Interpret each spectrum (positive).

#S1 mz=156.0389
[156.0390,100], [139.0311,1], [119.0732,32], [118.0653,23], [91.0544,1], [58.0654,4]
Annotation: Tentative composition C8H9ClN+. The selected precursor is its M+2 isotope peak. Confidence 0.52. RT 819 s.

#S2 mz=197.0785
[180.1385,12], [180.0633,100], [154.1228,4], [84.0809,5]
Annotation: Ion formula C8H14NaO4+; adduct and structure open. Another ion of the same compound would help confirm this. Some main peaks are unassigned, so the spectrum may be mixed. RT 819 s.

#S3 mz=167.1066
[167.1069,100] C10H15O2+ precursor, [154.9675,14], [152.9666,9], [152.9517,39], [150.9513,16], [149.0964,45] C10H13O+ loss of H2O, [149.0602,9], [139.0127,12], [135.0815,15] C9H11O+ loss of CH4O, [134.9564,17], [134.9410,10], [125.0963,42] C8H13O+ loss of C2H2O, [125.0600,9] C7H9O2+ loss of C3H6, [121.1014,54] C9H13+ loss of CH2O2, [121.0650,10] C8H9O+ loss of C2H6O, [120.9256,9], [109.0650,23] C7H9O+ loss of C3H6O, [107.0857,93] C8H11+ loss of C2H4O2, [102.9149,16], [93.0701,19] C7H9+ loss of C3H6O2, [84.9599,29], [79.0545,10] C6H7+ loss of C4H8O2
Annotation: Ion formula C10H15O2+; adduct and structure open. This scan alone may not settle the call. Confidence 0.98. RT 824 s.

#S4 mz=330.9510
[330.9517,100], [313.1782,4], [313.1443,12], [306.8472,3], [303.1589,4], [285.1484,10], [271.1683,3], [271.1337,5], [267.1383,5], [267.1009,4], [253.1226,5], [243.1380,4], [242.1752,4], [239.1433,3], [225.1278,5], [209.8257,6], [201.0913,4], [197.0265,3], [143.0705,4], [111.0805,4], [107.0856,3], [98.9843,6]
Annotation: Tentative composition C8H11Cl3NaO6+. Another ion of the same compound would help confirm this. RT 824 s.

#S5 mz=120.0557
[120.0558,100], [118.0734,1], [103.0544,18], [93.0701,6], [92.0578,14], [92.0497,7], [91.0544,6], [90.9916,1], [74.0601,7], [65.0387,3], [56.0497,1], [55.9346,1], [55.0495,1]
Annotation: Ion formula C6H6N3+; adduct and structure open. RT 828 s.

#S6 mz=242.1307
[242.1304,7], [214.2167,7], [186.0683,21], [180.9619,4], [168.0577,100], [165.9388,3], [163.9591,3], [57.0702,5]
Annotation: Neutral losses: C4H8 to 186.0683. Candidate ion formulas, none certain: C13H21ClNO+ 0.48. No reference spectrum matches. RT 829 s.

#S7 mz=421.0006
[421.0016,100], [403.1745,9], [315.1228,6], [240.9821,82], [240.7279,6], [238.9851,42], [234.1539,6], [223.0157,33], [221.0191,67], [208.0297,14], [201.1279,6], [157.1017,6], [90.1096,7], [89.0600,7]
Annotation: Tentatively Sucralose, OCC1OC(OC2(CCl)OC(CCl)C(O)C2O)C(O)C(O)C1Cl or a related isomer (C12H19Cl3O8, [M+Na]+). The selected precursor is its M+2 isotope peak. Confidence 0.56. RT 832 s.

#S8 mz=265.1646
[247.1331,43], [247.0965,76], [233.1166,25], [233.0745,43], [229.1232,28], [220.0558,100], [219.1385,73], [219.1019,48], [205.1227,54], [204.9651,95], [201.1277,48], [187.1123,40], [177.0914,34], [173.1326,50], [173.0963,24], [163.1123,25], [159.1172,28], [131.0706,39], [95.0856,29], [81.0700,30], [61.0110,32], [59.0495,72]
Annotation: Tentative composition C12H25O6+. This spectrum alone may not be enough to confirm it. RT 839 s.

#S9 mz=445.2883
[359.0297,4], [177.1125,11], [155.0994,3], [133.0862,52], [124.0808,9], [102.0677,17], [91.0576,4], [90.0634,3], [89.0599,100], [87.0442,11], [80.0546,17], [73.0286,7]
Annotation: Small ions: 133.0862 C6H13O3+, 89.0599 C4H9O2+, 87.0442 C4H7O2+, 73.0286 C3H5O2+. No formula scored well. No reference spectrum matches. RT 840 s.

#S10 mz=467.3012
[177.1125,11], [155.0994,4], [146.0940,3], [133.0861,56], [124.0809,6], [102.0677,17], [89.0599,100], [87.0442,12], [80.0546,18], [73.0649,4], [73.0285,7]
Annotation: Small ions: 133.0861 C6H13O3+, 89.0599 C4H9O2+, 87.0442 C4H7O2+, 73.0285 C3H5O2+. Candidate ion formulas, none certain: C26H43O7+ 0.41. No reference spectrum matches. RT 845 s.

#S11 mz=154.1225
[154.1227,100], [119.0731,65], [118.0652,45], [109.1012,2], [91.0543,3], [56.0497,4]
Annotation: Ion formula C9H16NO+; adduct and structure open. RT 867 s.

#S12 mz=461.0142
[461.0147,31] C14H21Cl3NaO9+ precursor, [263.0294,100] C8H13ClNaO6+ loss of C6H8Cl2O3, [245.0187,4] C8H11ClNaO5+, [238.9850,42] C6H10Cl2NaO4+
Annotation: Likely formula C14H21Cl3O9 ([M+Na]+, ion C14H21Cl3NaO9+). Class: Organooxygen compounds. Confidence 0.88. RT 878 s.
Chance of each structure for C14H21Cl3O9 [M+Na]+: CC(=O)OCC1OC(OC2(CCl)OC(CCl)C(O)C2O)C(O)C(O)C1Cl 0.43 | CC(=O)C1(CO)OC(OC2(CCl)OC(CCl)C(O)C2O)C(O)C(O)C1Cl 0.12 | CC(=O)C1(O)C(O)C(OC2(CCl)OC(CCl)C(O)C2O)OC(CO)C1Cl 0.10 | CC(=O)C1(OC2(CCl)OC(CCl)C(O)C2O)OC(CO)C(Cl)C(O)C1O 0.09 | CC(=O)OCC1OC(OC2(O)C(CCl)OC(CCl)C2O)C(O)C(O)C1Cl 0.06 | something else 0.20

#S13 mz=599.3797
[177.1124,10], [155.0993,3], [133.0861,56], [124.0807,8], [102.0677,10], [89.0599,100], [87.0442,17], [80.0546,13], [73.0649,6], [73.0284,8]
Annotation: Small ions: 133.0861 C6H13O3+, 89.0599 C4H9O2+, 87.0442 C4H7O2+, 73.0649 C4H9O+, 73.0284 C3H5O2+. Candidate ion formulas, none certain: C32H55O10+ 0.50. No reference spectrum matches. RT 879 s.

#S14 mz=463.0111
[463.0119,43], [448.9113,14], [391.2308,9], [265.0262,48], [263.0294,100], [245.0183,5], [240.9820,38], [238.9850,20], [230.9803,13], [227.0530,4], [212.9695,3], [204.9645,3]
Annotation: Tentative composition C14H21Cl3NaO9+. The selected precursor is its M+2 isotope peak. Confidence 0.72. RT 880 s.

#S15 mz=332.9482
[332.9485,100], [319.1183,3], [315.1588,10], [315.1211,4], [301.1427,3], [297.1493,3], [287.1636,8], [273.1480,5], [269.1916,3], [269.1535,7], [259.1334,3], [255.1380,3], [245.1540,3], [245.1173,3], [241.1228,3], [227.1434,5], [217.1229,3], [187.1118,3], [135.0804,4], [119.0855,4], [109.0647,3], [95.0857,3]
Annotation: Small ions: 119.0855 C9H11+, 95.0857 C7H11+. No formula scored well. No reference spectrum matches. RT 882 s.

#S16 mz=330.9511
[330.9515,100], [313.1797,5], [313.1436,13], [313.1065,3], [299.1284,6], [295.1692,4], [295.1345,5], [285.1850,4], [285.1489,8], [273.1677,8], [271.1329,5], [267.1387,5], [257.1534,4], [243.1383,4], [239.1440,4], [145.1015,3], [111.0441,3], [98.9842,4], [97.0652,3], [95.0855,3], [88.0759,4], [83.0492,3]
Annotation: Small ions: 111.0441 C6H7O2+, 97.0652 C6H9O+, 95.0855 C7H11+, 88.0759 C4H10NO+, 83.0492 C5H7O+. No formula scored well. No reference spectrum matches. RT 883 s.

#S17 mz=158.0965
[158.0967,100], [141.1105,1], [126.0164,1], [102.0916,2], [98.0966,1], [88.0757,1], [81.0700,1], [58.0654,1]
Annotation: Ion formula C11H12N+; adduct and structure open. Another ion of the same compound would help confirm this. RT 884 s.

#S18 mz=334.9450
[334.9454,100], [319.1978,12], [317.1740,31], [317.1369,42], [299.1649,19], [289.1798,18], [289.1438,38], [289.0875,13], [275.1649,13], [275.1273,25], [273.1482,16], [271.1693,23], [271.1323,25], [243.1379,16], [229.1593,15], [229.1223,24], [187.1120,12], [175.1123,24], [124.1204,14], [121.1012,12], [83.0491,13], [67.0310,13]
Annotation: Small ions: 121.1012 C9H13+. No formula scored well. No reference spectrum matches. RT 885 s.

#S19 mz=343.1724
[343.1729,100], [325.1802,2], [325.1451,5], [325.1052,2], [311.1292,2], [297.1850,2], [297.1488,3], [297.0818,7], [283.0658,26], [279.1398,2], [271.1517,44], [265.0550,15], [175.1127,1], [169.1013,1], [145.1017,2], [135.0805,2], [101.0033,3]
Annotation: Tentative composition C15H28NaO7+. Another ion of the same compound would help confirm this. RT 893 s.

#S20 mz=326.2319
[280.2271,11] C17H30NO2+ loss of CH2O2, [251.2007,64] C16H27O2+ loss of C2H5NO2, [233.1902,24] C16H25O+ loss of C2H7NO3, [215.1796,16] C16H23+ loss of C2H9NO4, [159.1171,8] C12H15+ loss of C6H17NO4, [149.1327,10] C11H17+ loss of C7H15NO4, [145.1014,8] C11H13+ loss of C7H19NO4, [135.1169,15] C10H15+ loss of C8H17NO4, [133.1014,12] C10H13+ loss of C8H19NO4, [125.0963,10] C8H13O+, [123.1170,19] C9H15+, [121.1013,18] C9H13+, [111.0806,8] C7H11O+, [109.1014,55] C8H13+, [107.0857,13] C8H11+, [97.1013,9] C7H13+, [95.0857,56] C7H11+, [93.0701,10] C7H9+, [83.0857,12] C6H11+, [81.0700,40] C6H9+, [76.0394,100] C2H6NO2+, [67.0544,21] C5H7+
Annotation: A weak lead: FA 16:2;O amide of glycine, C18H31NO4, [M+H]+. Confidence 0.70. RT 904 s.

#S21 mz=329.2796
[311.2694,5] C18H35N2O2+ loss of H2O, [294.2429,16] C18H32NO2+ loss of H2O + NH3, [277.2163,40], [201.1600,24] C10H21N2O2+ loss of C8H16O, [199.1807,10] C11H23N2O+ loss of C7H14O2, [184.1334,17] C10H18NO2+ loss of C8H19NO, [183.1494,3], [182.1543,5] C11H20NO+ loss of C7H17NO2, [171.1494,4] C9H19N2O+ loss of C9H18O2, [170.1178,4], [166.1231,3], [165.1276,5] C11H17O+ loss of C7H20N2O2, [144.1385,100] C8H18NO+ loss of C10H19NO2, [142.1592,5] C9H20N+ loss of C9H17NO3, [128.1436,5] C8H18N+, [109.1014,4] C8H13+
Annotation: Tentative composition C18H37N2O3+. Another ion of the same compound would help confirm this. Confidence 0.54. RT 906 s.

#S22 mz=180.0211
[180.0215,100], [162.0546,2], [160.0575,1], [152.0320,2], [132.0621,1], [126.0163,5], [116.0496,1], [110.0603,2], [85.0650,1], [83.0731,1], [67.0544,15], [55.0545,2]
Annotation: Small ions: 116.0496 C8H6N+. No formula scored well. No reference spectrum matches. RT 913 s.

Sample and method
Instrument: Q Exactive HF
Run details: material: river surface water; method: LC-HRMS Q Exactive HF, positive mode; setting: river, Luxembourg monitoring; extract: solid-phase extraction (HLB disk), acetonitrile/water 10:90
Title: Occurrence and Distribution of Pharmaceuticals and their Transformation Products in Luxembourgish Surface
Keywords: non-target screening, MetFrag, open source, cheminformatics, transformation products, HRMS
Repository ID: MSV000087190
